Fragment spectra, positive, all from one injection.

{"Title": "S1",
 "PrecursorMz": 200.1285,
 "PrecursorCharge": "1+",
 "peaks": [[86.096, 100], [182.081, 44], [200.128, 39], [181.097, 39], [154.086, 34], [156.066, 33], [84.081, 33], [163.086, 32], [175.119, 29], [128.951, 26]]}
Likely formula C10H17NO3 ([M+H]+, ion C10H18NO3+). This scan alone may not settle the call. tR 0.4 min.
Annotated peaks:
84.081: C5H10N+
86.096: C5H12N+
154.086: C8H12NO2+ (loss of C2H6O)
156.066: C7H10NO3+ (loss of C3H8)
200.128: precursor

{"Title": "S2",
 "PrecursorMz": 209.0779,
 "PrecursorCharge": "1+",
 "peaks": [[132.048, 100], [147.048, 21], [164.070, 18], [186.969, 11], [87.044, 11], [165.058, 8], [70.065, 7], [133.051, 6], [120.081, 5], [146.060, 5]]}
Low-mass fragments fit 87.044 C4H7O2+. No formula scored well. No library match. tR 0.5 min.

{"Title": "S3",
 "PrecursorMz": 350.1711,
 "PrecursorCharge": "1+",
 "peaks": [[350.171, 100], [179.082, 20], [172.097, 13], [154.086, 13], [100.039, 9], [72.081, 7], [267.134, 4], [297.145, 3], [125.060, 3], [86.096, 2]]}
Likely formula C17H23N3O5 ([M+H]+, ion C17H24N3O5+). tR 0.7 min.
Annotated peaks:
72.081: C4H10N+
86.096: C5H12N+
100.039: C4H6NO2+
125.060: C7H9O2+
154.086: C8H12NO2+
172.097: C8H14NO3+
179.082: C9H11N2O2+
267.134: C13H19N2O4+ (loss of C4H5NO)
297.145: C14H21N2O5+ (loss of C3H3N)
350.171: precursor

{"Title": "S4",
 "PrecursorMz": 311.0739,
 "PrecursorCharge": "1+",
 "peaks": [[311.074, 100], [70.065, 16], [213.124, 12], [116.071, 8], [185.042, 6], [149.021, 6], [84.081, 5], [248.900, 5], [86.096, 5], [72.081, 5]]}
Mass differences fit C6H10O5 to 149.021. Low-mass fragments fit 116.071 C5H10NO2+, 86.096 C5H12N+, 84.081 C5H10N+, 72.081 C4H10N+, 70.065 C4H8N+. Possible markers: 86.096 (leucine or isoleucine immonium), 84.081 (lysine or pipecolate immonium), 70.065 (proline immonium). No formula scored well. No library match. tR 0.7 min.

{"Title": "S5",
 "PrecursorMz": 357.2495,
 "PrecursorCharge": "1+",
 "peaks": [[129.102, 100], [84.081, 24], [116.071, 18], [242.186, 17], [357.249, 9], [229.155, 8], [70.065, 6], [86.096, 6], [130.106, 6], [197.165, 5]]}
Tentatively Lys-Leu-Pro, CC(C)CC(NC(=O)C(N)CCCCN)C(=O)N1CCCC1C(=O)O or a related isomer (C17H32N4O4, [M+H]+). tR 0.7 min.
Annotated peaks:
70.065: C4H8N+
84.081: C5H10N+
86.096: C5H12N+
116.071: C5H10NO2+
129.102: C6H13N2O+
197.165: C11H21N2O+
229.155: C11H21N2O3+
242.186: C12H24N3O2+
357.249: precursor
Ranked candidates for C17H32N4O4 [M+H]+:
Lys-Leu-Pro, CC(C)CC(NC(=O)C(N)CCCCN)C(=O)N1CCCC1C(=O)O: 0.22
Lys-Ile-Pro, CCC(C)C(NC(=O)C(N)CCCCN)C(=O)N1CCCC1C(=O)O: 0.15
none of these: 0.63

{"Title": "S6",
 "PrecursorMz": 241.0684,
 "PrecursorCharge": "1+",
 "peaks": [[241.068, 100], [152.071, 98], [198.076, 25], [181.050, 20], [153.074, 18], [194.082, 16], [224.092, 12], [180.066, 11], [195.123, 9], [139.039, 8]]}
Tentative composition C9H14NaO6+. This ion alone may not settle the call. Some main peaks are unassigned, so the spectrum may be mixed. tR 0.7 min.

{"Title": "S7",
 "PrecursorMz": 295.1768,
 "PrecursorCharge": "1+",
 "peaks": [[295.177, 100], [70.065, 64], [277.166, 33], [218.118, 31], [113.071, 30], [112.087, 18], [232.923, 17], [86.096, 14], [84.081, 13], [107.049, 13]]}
Mass differences fit H2O to 277.166. Formula candidates: C14H23N4O3+ (61% of fragment height). If right, neutral C14H22N4O3, [M+H]+. If C14H23N4O3+: fragment formulas: 277.166 C14H21N4O2+, 218.118 C13H16NO2+, 113.071 C5H9N2O+, 112.087 C5H10N3+, 107.049 C7H7O+, 86.096 C5H12N+, 84.081 C5H10N+, 70.065 C4H8N+. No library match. tR 0.9 min.

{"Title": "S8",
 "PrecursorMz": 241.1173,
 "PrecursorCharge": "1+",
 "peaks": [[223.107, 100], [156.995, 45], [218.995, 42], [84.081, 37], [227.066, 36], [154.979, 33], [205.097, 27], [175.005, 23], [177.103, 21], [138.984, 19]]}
Mass differences fit H2O to 223.107, 2 H2O to 205.097, CH2O2 + H2O to 177.103. Low-mass fragments fit 84.081 C5H10N+. Possible markers: 84.081 (lysine or pipecolate immonium). No formula scored well. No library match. tR 0.9 min.

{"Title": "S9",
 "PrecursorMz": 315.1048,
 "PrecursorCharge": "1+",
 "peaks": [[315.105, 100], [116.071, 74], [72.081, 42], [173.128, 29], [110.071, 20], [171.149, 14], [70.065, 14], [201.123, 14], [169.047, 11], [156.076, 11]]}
Mass differences fit C6H10O4 to 169.047. Low-mass fragments fit 156.076 C6H10N3O2+, 116.071 C5H10NO2+, 110.071 C5H8N3+, 72.081 C4H10N+, 70.065 C4H8N+. Possible markers: 110.071 (histidine immonium), 70.065 (proline immonium). No formula scored well. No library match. tR 1.1 min.

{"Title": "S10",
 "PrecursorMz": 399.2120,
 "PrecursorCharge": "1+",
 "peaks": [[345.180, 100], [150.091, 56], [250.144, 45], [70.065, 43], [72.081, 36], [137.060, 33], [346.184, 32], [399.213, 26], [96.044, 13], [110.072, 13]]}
Mass differences fit 3 H2O to 345.180. Low-mass fragments fit 150.091 C9H12NO+, 110.072 C5H8N3+, 96.044 C5H6NO+, 72.081 C4H10N+, 70.065 C4H8N+. Possible markers: 70.065 (proline immonium). Formula candidates: C19H31N2O7+ (67% of fragment height). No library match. tR 1.2 min.

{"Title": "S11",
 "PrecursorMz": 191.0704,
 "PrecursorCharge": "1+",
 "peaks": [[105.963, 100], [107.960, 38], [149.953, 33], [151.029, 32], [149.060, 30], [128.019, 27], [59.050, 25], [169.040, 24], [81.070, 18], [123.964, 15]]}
The ion is C11H11O3+. This ion alone may not settle the call. Some main peaks are unassigned, so the spectrum may be mixed. tR 1.4 min.

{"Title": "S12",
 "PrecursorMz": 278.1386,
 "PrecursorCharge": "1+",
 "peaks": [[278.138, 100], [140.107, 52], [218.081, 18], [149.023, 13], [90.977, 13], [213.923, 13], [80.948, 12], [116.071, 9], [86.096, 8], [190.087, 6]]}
Likely formula C15H19NO4 ([M+H]+, ion C15H20NO4+). tR 1.6 min.
Annotated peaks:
86.096: C5H12N+
116.071: C5H10NO2+
140.107: C8H14NO+
149.023: C8H5O3+
190.087: C11H12NO2+ (loss of C4H8O2)
218.081: C12H12NO3+ (loss of C3H8O)
278.138: precursor

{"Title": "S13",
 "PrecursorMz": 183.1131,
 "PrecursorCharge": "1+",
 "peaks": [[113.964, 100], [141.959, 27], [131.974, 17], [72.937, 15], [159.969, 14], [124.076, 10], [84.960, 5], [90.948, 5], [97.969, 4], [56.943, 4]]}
Tentative composition C9H15N2O2+. This spectrum alone may not be enough to confirm it. Some main peaks are unassigned, so the spectrum may be mixed. tR 1.8 min.

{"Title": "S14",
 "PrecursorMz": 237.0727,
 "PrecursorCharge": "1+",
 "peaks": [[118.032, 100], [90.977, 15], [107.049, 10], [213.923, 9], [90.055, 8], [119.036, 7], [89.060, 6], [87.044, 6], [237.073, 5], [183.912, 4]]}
Low-mass fragments fit 107.049 C7H7O+, 90.055 C3H8NO2+, 89.060 C4H9O2+, 87.044 C4H7O2+. Formula candidates: C8H17N2O2S2+ (54% of fragment height). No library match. tR 1.9 min.

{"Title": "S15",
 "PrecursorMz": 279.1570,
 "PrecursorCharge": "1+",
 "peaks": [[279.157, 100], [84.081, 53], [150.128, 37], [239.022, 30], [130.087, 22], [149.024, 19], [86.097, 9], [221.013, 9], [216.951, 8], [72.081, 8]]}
Low-mass fragments fit 150.128 C10H16N+, 130.087 C6H12NO2+, 86.097 C5H12N+, 84.081 C5H10N+, 72.081 C4H10N+. Possible markers: 86.097 (leucine or isoleucine immonium), 84.081 (lysine or pipecolate immonium). No formula scored well. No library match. tR 1.9 min.

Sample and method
Sample origin: Homo sapiens
Instrument: Q Exactive
Preparation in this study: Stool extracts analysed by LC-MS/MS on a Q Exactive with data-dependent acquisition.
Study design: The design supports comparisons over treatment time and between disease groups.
Time: week 15
Material: feces
Clinical group: ulcerative colitis
Study: Untargeted Metabolomics Samples UCSD
Keywords: untargeted metabolomics, LCMS
Repository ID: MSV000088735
